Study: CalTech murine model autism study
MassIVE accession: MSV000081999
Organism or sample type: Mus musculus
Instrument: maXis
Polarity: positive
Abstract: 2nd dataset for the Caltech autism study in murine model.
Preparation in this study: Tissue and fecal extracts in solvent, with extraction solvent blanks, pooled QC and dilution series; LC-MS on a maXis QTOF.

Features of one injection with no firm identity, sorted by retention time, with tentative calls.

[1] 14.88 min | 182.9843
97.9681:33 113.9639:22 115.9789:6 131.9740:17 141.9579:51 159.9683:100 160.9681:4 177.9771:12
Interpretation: Reads as inorganic or metal-containing ion.

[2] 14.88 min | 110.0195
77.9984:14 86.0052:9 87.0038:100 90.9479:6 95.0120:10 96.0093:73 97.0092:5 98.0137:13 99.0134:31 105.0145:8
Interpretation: Likely magnesium adduct ion: MgC2H7O2Na+. A better scan would help confirm this.

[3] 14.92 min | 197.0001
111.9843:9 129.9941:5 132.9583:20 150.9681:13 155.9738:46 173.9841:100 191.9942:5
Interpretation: Reads as inorganic or metal-containing ion.

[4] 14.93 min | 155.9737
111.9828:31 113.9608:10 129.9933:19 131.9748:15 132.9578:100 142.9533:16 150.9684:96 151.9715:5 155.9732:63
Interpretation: Reads as inorganic or metal-containing ion.

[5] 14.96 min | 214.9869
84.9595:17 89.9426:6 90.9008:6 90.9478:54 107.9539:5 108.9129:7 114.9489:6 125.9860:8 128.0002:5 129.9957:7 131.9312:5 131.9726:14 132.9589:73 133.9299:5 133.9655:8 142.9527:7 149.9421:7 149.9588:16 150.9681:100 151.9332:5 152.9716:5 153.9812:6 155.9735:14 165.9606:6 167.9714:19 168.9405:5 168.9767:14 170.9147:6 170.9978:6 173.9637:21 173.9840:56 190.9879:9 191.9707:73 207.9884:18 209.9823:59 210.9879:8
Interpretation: Reads as inorganic or metal-containing ion.

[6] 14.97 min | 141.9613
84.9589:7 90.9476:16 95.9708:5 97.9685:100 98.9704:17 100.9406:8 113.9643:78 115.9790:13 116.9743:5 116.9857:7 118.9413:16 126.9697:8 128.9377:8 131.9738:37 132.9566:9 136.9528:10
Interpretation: Reads as inorganic or metal-containing ion.

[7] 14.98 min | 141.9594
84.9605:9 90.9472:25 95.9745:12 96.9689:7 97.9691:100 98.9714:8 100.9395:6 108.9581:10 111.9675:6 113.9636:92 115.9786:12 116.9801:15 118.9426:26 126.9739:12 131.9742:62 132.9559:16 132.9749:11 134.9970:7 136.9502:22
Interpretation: Reads as inorganic or metal-containing ion.

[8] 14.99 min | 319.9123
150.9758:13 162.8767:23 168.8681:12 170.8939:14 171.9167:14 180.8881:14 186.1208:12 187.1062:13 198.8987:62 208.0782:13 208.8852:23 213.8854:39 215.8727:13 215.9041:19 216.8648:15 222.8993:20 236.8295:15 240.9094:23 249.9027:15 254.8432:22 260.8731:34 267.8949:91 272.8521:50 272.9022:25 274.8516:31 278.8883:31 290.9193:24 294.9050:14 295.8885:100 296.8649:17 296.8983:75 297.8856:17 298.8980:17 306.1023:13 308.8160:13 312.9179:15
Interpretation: Reads as inorganic or metal-containing ion.

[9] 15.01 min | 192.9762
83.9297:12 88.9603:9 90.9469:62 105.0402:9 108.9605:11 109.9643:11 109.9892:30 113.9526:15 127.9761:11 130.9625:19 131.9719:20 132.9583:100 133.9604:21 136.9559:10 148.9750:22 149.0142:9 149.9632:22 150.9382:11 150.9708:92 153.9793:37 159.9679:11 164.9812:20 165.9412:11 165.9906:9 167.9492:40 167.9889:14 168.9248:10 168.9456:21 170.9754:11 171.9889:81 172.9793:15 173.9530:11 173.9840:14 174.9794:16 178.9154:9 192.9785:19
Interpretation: Reads as inorganic or metal-containing ion.

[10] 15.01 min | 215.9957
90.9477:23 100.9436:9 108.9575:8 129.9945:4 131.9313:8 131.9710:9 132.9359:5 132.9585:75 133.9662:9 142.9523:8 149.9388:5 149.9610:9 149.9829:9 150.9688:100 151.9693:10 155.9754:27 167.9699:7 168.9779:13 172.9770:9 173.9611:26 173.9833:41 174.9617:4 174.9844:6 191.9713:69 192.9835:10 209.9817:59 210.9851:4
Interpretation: Reads as inorganic or metal-containing ion.

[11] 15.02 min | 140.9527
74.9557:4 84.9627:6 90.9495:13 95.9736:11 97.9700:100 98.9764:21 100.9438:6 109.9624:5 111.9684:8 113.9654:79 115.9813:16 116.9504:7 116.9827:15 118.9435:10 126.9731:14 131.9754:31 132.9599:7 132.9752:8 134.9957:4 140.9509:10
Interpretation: Reads as inorganic or metal-containing ion.
